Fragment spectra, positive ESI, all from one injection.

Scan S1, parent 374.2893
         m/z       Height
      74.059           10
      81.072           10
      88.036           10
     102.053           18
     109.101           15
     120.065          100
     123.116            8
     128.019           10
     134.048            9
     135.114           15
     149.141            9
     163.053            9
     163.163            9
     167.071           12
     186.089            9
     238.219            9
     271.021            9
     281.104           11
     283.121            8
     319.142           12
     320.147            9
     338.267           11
Tentative composition C20H40NO5+. Estimated probability 0.87. RT 342 s.
Peak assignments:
338.267 C20H36NO3+
238.219 C15H28NO+
167.071 C9H11O3+
123.116 C9H15+
120.065 C4H10NO3+
109.101 C8H13+
74.059 C3H8NO+

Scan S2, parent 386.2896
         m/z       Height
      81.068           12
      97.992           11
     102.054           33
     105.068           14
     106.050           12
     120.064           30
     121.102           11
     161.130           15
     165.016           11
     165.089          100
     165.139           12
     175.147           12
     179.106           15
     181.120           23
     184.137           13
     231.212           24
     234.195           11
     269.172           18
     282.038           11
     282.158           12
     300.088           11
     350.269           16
Tentative composition C21H40NO5+. Much of the strong signal is not assigned to this ion. RT 345 s.

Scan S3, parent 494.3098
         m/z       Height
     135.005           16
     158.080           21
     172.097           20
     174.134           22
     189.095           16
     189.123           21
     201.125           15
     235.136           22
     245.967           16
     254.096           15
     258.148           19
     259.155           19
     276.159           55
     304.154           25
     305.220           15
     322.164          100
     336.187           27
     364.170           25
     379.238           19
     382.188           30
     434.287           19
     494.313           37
Mass differences fit C2H4O2 to 434.287. RT 418 s.

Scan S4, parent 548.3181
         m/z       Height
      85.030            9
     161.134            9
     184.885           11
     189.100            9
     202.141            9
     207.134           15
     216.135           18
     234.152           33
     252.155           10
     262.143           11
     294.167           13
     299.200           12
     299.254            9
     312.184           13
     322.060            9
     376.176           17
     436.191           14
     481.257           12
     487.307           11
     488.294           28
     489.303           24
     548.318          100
Mass differences fit C2H4O2 to 488.294. By mass alone: 85.030 C4H5O2+. RT 464 s.

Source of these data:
Source given for the study: environmental samples
MS platform: maXis
Preparation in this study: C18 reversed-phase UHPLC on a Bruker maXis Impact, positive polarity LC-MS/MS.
Setting: cave
Material: bacterial isolate
Study: Cave Bacteria Metabolic Profiling
Tags: Cave Bacteria
MassIVE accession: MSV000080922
